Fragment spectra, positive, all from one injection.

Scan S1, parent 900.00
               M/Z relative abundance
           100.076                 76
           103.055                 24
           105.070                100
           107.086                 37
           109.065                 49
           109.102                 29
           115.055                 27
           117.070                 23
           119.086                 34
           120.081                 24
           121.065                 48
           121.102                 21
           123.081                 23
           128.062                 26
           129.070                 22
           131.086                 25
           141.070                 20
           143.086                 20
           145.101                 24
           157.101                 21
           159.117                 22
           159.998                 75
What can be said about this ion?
Small ions: 159.117 C12H15+, 145.101 C11H13+, 143.086 C11H11+, 141.070 C11H9+, 131.086 C10H11+, 129.070 C10H9+, 123.081 C8H11O+, 121.102 C9H13+, 121.065 C8H9O+, 120.081 C8H10N+, 119.086 C9H11+, 117.070 C9H9+, 115.055 C9H7+, 109.102 C8H13+, 109.065 C7H9O+, 107.086 C8H11+, 105.070 C8H9+. Retention time: 10.3 min.

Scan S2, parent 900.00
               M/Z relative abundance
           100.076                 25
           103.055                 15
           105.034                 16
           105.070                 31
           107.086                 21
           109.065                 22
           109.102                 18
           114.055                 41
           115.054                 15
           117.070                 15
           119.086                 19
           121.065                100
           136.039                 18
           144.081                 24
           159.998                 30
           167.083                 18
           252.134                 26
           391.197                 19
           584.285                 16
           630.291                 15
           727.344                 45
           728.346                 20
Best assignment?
Small ions: 144.081 C10H10N+, 121.065 C8H9O+, 119.086 C9H11+, 117.070 C9H9+, 115.054 C9H7+, 114.055 C5H8NO2+, 109.102 C8H13+, 109.065 C7H9O+, 107.086 C8H11+, 105.070 C8H9+, 103.055 C8H7+, 100.076 C5H10NO+. Retention time: 10.4 min.

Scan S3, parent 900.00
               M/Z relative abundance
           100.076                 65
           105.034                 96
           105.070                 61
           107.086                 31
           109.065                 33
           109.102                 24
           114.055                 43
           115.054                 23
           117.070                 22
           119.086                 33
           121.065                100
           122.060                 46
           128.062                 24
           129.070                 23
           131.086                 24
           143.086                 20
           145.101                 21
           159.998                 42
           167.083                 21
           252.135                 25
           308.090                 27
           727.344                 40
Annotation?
Small ions: 145.101 C11H13+, 143.086 C11H11+, 131.086 C10H11+, 129.070 C10H9+, 122.060 C7H8NO+, 121.065 C8H9O+, 119.086 C9H11+, 117.070 C9H9+, 115.054 C9H7+, 114.055 C5H8NO2+, 109.102 C8H13+, 109.065 C7H9O+, 107.086 C8H11+, 105.070 C8H9+, 100.076 C5H10NO+. Retention time: 10.4 min.

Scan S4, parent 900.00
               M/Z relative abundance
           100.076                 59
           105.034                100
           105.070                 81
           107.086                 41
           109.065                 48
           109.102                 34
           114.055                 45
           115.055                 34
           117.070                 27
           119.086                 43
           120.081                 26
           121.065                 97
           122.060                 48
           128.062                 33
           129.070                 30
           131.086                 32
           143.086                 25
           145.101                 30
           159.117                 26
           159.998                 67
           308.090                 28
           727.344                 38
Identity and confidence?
Small ions: 159.117 C12H15+, 145.101 C11H13+, 143.086 C11H11+, 131.086 C10H11+, 129.070 C10H9+, 122.060 C7H8NO+, 121.065 C8H9O+, 120.081 C8H10N+, 119.086 C9H11+, 117.070 C9H9+, 115.055 C9H7+, 114.055 C5H8NO2+, 109.102 C8H13+, 109.065 C7H9O+, 107.086 C8H11+, 105.070 C8H9+, 100.076 C5H10NO+. Retention time: 10.3 min.

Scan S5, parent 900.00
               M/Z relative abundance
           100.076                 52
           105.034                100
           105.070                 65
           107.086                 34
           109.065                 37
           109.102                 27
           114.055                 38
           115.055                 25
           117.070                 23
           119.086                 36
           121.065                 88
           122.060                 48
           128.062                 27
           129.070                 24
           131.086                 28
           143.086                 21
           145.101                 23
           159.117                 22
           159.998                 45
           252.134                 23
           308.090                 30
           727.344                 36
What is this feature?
Small ions: 159.117 C12H15+, 145.101 C11H13+, 143.086 C11H11+, 131.086 C10H11+, 129.070 C10H9+, 122.060 C7H8NO+, 121.065 C8H9O+, 119.086 C9H11+, 117.070 C9H9+, 115.055 C9H7+, 114.055 C5H8NO2+, 109.102 C8H13+, 109.065 C7H9O+, 107.086 C8H11+, 105.070 C8H9+, 100.076 C5H10NO+. Retention time: 10.3 min.

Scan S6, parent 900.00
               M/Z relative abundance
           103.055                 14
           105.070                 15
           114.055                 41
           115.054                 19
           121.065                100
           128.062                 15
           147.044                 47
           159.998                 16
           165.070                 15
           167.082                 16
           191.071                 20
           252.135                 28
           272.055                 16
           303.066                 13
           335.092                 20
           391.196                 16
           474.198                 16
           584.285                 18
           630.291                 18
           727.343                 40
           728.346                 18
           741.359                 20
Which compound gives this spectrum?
Small ions: 165.070 C13H9+, 121.065 C8H9O+, 115.054 C9H7+, 114.055 C5H8NO2+, 105.070 C8H9+, 103.055 C8H7+. Retention time: 10.5 min.

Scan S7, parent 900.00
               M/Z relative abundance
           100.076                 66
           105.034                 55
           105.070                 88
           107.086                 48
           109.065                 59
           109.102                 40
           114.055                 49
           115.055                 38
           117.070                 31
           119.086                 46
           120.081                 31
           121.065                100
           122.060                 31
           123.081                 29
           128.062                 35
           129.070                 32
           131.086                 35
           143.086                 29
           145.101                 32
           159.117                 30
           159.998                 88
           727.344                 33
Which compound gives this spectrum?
Small ions: 159.117 C12H15+, 145.101 C11H13+, 143.086 C11H11+, 131.086 C10H11+, 129.070 C10H9+, 123.081 C8H11O+, 122.060 C7H8NO+, 121.065 C8H9O+, 120.081 C8H10N+, 119.086 C9H11+, 117.070 C9H9+, 115.055 C9H7+, 114.055 C5H8NO2+, 109.102 C8H13+, 109.065 C7H9O+, 107.086 C8H11+, 105.070 C8H9+. Retention time: 10.3 min.

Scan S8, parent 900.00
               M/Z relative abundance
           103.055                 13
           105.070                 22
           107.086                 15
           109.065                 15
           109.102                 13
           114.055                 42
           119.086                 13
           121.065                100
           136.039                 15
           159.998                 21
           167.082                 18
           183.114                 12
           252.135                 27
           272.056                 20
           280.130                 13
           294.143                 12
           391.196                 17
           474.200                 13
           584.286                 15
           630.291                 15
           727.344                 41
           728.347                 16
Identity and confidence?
Small ions: 121.065 C8H9O+, 119.086 C9H11+, 114.055 C5H8NO2+, 109.102 C8H13+, 109.065 C7H9O+, 107.086 C8H11+, 105.070 C8H9+, 103.055 C8H7+. Retention time: 10.5 min.

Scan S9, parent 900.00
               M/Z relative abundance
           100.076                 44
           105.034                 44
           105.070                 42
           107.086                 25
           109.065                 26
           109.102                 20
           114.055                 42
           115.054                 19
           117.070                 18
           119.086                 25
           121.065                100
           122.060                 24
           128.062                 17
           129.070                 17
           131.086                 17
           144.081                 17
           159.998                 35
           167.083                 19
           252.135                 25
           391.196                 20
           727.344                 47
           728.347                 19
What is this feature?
Small ions: 144.081 C10H10N+, 131.086 C10H11+, 129.070 C10H9+, 122.060 C7H8NO+, 121.065 C8H9O+, 119.086 C9H11+, 117.070 C9H9+, 115.054 C9H7+, 114.055 C5H8NO2+, 109.102 C8H13+, 109.065 C7H9O+, 107.086 C8H11+, 105.070 C8H9+, 100.076 C5H10NO+. Retention time: 10.4 min.

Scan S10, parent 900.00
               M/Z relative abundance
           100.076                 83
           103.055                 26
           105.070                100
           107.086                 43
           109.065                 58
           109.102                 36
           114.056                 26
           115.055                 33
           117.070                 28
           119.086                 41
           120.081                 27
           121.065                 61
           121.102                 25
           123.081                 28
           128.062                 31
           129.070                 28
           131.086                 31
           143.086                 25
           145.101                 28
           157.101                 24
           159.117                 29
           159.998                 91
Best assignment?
Small ions: 159.117 C12H15+, 157.101 C12H13+, 145.101 C11H13+, 143.086 C11H11+, 131.086 C10H11+, 129.070 C10H9+, 123.081 C8H11O+, 121.102 C9H13+, 121.065 C8H9O+, 120.081 C8H10N+, 119.086 C9H11+, 117.070 C9H9+, 115.055 C9H7+, 114.056 C5H8NO2+, 109.102 C8H13+, 109.065 C7H9O+, 107.086 C8H11+, 105.070 C8H9+. Retention time: 10.3 min.

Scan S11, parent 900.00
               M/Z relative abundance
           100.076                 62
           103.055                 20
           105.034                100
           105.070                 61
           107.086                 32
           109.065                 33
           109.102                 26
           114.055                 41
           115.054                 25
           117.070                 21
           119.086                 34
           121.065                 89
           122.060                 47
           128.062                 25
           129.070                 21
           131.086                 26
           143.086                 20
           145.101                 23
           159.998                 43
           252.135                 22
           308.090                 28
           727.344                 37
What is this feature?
Small ions: 145.101 C11H13+, 143.086 C11H11+, 131.086 C10H11+, 129.070 C10H9+, 122.060 C7H8NO+, 121.065 C8H9O+, 119.086 C9H11+, 117.070 C9H9+, 115.054 C9H7+, 114.055 C5H8NO2+, 109.102 C8H13+, 109.065 C7H9O+, 107.086 C8H11+, 105.070 C8H9+, 103.055 C8H7+, 100.076 C5H10NO+. Retention time: 10.3 min.

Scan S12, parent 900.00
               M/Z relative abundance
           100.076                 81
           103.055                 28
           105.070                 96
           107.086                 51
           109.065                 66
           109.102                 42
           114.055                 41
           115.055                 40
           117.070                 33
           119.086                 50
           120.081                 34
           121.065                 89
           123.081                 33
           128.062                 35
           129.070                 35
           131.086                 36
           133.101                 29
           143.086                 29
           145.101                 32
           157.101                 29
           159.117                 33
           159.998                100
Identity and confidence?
Small ions: 159.117 C12H15+, 157.101 C12H13+, 145.101 C11H13+, 143.086 C11H11+, 133.101 C10H13+, 131.086 C10H11+, 129.070 C10H9+, 123.081 C8H11O+, 121.065 C8H9O+, 120.081 C8H10N+, 119.086 C9H11+, 117.070 C9H9+, 115.055 C9H7+, 114.055 C5H8NO2+, 109.102 C8H13+, 109.065 C7H9O+, 107.086 C8H11+, 105.070 C8H9+, 103.055 C8H7+. Retention time: 10.3 min.

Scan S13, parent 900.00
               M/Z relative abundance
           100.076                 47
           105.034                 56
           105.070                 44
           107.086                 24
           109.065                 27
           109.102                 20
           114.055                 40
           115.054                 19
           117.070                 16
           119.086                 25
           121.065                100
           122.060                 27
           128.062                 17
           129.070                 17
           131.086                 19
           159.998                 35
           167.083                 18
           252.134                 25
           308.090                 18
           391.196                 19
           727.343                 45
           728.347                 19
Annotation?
Small ions: 131.086 C10H11+, 129.070 C10H9+, 122.060 C7H8NO+, 121.065 C8H9O+, 119.086 C9H11+, 117.070 C9H9+, 115.054 C9H7+, 114.055 C5H8NO2+, 109.102 C8H13+, 109.065 C7H9O+, 107.086 C8H11+, 105.070 C8H9+, 100.076 C5H10NO+. Retention time: 10.4 min.

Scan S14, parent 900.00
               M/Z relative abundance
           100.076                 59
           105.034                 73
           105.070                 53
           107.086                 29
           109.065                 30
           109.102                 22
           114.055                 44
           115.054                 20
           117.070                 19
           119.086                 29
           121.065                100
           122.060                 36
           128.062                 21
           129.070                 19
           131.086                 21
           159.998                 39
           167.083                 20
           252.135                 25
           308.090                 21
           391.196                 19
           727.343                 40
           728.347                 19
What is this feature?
Small ions: 131.086 C10H11+, 129.070 C10H9+, 122.060 C7H8NO+, 121.065 C8H9O+, 119.086 C9H11+, 117.070 C9H9+, 115.054 C9H7+, 114.055 C5H8NO2+, 109.102 C8H13+, 109.065 C7H9O+, 107.086 C8H11+, 105.070 C8H9+, 100.076 C5H10NO+. Retention time: 10.4 min.

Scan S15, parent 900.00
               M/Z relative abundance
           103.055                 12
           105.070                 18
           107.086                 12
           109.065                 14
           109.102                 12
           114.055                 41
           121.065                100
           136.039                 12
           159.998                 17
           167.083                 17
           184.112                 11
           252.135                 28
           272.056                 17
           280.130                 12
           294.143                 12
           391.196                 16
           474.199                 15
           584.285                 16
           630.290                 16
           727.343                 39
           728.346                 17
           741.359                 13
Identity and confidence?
Small ions: 121.065 C8H9O+, 114.055 C5H8NO2+, 109.102 C8H13+, 109.065 C7H9O+, 107.086 C8H11+, 105.070 C8H9+, 103.055 C8H7+. Retention time: 10.5 min.

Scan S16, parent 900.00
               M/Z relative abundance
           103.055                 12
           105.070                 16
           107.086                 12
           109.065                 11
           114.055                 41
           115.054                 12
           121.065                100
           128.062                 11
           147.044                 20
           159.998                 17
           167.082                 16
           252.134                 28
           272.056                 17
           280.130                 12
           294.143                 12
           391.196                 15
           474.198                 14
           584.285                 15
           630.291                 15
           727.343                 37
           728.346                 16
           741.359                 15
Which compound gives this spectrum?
Small ions: 121.065 C8H9O+, 115.054 C9H7+, 114.055 C5H8NO2+, 109.065 C7H9O+, 107.086 C8H11+, 105.070 C8H9+, 103.055 C8H7+. Retention time: 10.5 min.

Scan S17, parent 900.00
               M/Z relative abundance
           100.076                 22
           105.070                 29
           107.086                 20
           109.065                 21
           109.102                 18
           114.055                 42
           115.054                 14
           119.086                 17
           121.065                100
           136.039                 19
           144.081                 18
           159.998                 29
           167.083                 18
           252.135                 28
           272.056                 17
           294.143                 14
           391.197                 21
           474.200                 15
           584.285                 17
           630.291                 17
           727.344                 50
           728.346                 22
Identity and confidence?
Small ions: 144.081 C10H10N+, 121.065 C8H9O+, 119.086 C9H11+, 115.054 C9H7+, 114.055 C5H8NO2+, 109.102 C8H13+, 109.065 C7H9O+, 107.086 C8H11+, 105.070 C8H9+, 100.076 C5H10NO+. Retention time: 10.4 min.

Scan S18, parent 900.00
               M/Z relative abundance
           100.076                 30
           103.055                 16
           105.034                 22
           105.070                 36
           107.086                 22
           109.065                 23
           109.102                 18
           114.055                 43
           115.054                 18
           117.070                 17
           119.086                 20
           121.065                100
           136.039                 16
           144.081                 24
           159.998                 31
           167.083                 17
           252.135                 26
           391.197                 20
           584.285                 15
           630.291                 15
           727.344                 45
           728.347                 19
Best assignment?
Small ions: 144.081 C10H10N+, 121.065 C8H9O+, 119.086 C9H11+, 117.070 C9H9+, 115.054 C9H7+, 114.055 C5H8NO2+, 109.102 C8H13+, 109.065 C7H9O+, 107.086 C8H11+, 105.070 C8H9+, 103.055 C8H7+, 100.076 C5H10NO+. Retention time: 10.4 min.

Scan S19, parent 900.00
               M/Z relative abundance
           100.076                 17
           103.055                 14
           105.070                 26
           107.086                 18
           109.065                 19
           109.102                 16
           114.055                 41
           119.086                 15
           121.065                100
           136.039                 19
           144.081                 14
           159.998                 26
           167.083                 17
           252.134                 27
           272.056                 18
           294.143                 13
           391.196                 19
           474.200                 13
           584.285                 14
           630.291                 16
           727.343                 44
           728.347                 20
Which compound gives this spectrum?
Small ions: 144.081 C10H10N+, 121.065 C8H9O+, 119.086 C9H11+, 114.055 C5H8NO2+, 109.102 C8H13+, 109.065 C7H9O+, 107.086 C8H11+, 105.070 C8H9+, 103.055 C8H7+, 100.076 C5H10NO+. Retention time: 10.4 min.

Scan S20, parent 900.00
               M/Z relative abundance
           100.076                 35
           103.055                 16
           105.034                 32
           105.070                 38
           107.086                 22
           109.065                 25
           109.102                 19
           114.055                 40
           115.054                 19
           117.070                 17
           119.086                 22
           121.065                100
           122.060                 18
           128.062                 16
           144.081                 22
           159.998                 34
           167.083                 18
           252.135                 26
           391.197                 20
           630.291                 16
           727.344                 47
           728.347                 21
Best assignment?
Small ions: 144.081 C10H10N+, 122.060 C7H8NO+, 121.065 C8H9O+, 119.086 C9H11+, 117.070 C9H9+, 115.054 C9H7+, 114.055 C5H8NO2+, 109.102 C8H13+, 109.065 C7H9O+, 107.086 C8H11+, 105.070 C8H9+, 103.055 C8H7+, 100.076 C5H10NO+. Retention time: 10.4 min.

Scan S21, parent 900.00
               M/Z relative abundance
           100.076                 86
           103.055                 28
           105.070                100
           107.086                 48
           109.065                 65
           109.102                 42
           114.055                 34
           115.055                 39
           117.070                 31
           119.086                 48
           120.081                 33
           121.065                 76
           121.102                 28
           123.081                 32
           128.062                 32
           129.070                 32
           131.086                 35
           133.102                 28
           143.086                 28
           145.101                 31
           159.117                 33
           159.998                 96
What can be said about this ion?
Small ions: 159.117 C12H15+, 145.101 C11H13+, 143.086 C11H11+, 133.102 C10H13+, 131.086 C10H11+, 129.070 C10H9+, 123.081 C8H11O+, 121.102 C9H13+, 121.065 C8H9O+, 120.081 C8H10N+, 119.086 C9H11+, 117.070 C9H9+, 115.055 C9H7+, 114.055 C5H8NO2+, 109.102 C8H13+, 109.065 C7H9O+, 107.086 C8H11+, 105.070 C8H9+. Retention time: 10.3 min.

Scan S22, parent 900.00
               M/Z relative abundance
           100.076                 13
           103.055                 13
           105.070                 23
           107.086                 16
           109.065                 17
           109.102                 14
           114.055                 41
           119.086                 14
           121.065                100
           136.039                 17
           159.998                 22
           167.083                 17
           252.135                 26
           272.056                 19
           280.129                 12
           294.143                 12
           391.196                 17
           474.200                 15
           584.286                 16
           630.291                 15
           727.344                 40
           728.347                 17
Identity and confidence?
Small ions: 121.065 C8H9O+, 119.086 C9H11+, 114.055 C5H8NO2+, 109.102 C8H13+, 109.065 C7H9O+, 107.086 C8H11+, 105.070 C8H9+, 103.055 C8H7+, 100.076 C5H10NO+. Retention time: 10.4 min.

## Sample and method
Mass spectrometer: Q Exactive HF
Preparation in this study: Mixture of known natural product standards analysed on a Q Exactive HF with DDA MS/MS or all-ion fragmentation.
Run details: run type: standard; method: all ion fragmentation (AIF), Q Exactive HF; material: mixture of known natural products
Title: DDA MS/MS and AIF of a mixture of known Natural Products.
MassIVE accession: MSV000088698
